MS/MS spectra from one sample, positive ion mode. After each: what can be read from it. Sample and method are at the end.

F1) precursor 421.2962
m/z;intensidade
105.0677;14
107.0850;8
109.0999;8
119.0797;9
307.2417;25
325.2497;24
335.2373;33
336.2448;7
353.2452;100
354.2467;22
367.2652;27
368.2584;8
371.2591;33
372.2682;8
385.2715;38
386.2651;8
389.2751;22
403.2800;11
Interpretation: [M+H]+ of C25H40O5; a weak lead is COC(=O)CCC(C)C1CCC2C3C(O)CC4CC(O)CCC4(C)C3CC(=O)C12C or something close to it. Class: Steroids and steroid derivatives. RT 16.2 min.
Candidates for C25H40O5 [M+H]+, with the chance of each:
COC(=O)CCC(C)C1CCC2C3C(O)CC4CC(O)CCC4(C)C3CC(=O)C12C (0.19)
COC(=O)CCC(C)C1CCC2C3CCC4CC(O)CCC4(C)C3C(O)C(=O)C12C (0.07)
something else (0.74)
Peak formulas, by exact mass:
403.2800 = C25H39O4+ (loss of H2O)
385.2715 = C25H37O3+ (loss of 2 H2O)
371.2591 = C24H35O3+ (loss of CH6O2)
367.2652 = C25H35O2+ (loss of 3 H2O)
353.2452 = C24H33O2+ (loss of CH8O3)
335.2373 = C24H31O+ (loss of CH10O4)
325.2497 = C23H33O+ (loss of C2H8O4)
307.2417 = C23H31+
109.0999 = C8H13+
107.0850 = C8H11+
105.0677 = C8H9+

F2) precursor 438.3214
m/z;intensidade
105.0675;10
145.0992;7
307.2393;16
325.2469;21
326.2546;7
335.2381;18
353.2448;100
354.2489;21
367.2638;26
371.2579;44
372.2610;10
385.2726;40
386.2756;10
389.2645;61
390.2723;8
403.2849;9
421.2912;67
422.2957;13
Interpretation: [M+NH4]+ of C25H40O5; a weak lead is COC(=O)CCC(C)C1CCC2C3C(O)CC4CC(O)CCC4(C)C3CC(=O)C12C or something close to it. Class: Steroids and steroid derivatives. RT 16.2 min.
Candidates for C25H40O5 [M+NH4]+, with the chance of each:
COC(=O)CCC(C)C1CCC2C3C(O)CC4CC(O)CCC4(C)C3CC(=O)C12C (0.18)
COC(=O)CCC(C)C1CCC2C3CCC4CC(O)CCC4(C)C3C(=O)C(O)C12C (0.06)
something else (0.76)
Peak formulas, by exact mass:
421.2912 = C25H41O5+ (loss of NH3)
403.2849 = C25H39O4+ (loss of H2O + NH3)
389.2645 = C24H37O4+ (loss of CH7NO)
385.2726 = C25H37O3+ (loss of 2 H2O + NH3)
371.2579 = C24H35O3+ (loss of CH9NO2)
367.2638 = C25H35O2+ (loss of H9NO3)
353.2448 = C24H33O2+ (loss of CH11NO3)
335.2381 = C24H31O+
307.2393 = C23H31+
145.0992 = C11H13+

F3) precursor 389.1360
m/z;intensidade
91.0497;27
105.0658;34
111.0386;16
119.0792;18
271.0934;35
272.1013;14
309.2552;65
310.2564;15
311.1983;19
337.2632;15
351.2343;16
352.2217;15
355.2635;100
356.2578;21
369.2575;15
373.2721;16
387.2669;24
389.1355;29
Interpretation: Small ions: 119.0792 C4H11N2O2+. RT 16.2 min.

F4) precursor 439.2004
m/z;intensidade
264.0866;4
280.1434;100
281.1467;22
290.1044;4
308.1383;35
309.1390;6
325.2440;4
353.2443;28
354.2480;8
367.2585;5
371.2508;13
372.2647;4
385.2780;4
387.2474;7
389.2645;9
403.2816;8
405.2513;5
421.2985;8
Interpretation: C23H27N4O5+; most likely C23H26N4O5 as [M+H]+. No structure assigned. This scan alone may not settle the call. RT 16.3 min.
Peak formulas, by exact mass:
308.1383 = C18H18N3O2+
280.1434 = C17H18N3O+

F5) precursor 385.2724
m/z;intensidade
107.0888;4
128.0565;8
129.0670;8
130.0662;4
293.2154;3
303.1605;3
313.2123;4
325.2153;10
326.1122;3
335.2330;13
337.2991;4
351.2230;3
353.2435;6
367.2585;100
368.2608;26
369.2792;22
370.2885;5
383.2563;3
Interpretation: Neutral losses: H2O to 367.2585. Tentative formulas, best first: C20H37N2O5+ (score 0.64, explains 61%). Top candidate: [M+H]+ of C20H36N2O5. Assuming C20H37N2O5+: assigned ions: 367.2585 C20H35N2O4+, 353.2435 C19H33N2O4+, 335.2330 C19H31N2O3+, 313.2123 C16H29N2O4+, 130.0662 C9H8N+, 129.0670 C5H9N2O2+. RT 16.6 min.

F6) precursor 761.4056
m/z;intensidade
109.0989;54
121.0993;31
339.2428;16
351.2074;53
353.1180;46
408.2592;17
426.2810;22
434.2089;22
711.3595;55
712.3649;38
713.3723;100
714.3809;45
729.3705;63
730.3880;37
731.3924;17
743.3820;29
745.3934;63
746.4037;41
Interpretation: Neutral losses: H2O to 743.3820, CH4O to 729.3705. RT 16.7 min.

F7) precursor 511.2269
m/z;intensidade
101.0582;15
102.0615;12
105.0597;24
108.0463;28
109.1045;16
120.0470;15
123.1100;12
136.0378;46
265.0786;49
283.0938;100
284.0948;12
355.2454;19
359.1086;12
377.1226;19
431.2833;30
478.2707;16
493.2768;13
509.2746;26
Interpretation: Ion formula C24H35N2O10+; adduct and structure open. This scan alone may not settle the call. RT 16.7 min.

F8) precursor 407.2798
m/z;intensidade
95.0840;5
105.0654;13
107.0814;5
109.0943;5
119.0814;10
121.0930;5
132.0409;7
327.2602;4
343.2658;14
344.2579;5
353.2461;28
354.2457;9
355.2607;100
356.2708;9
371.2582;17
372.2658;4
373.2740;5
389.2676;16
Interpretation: C24H39O5+; most likely C24H38O5 as [M+H]+. No structure assigned. RT 16.9 min.

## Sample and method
Organism or sample type: Streptomyces
MS platform: micrOTOF-Q II
Preparation in this study: Cultures in A1 liquid medium extracted with ethyl acetate; reverse phase C18 LC-MS on micrOTOF-Q II, electrospray positive mode.
Run details: material: bacterial culture extract; extract: ethyl acetate; medium: A1 liquid medium; insecticidal activity class: A; method: C18 reverse phase, ESI positive, micrOTOF-Q II
Study: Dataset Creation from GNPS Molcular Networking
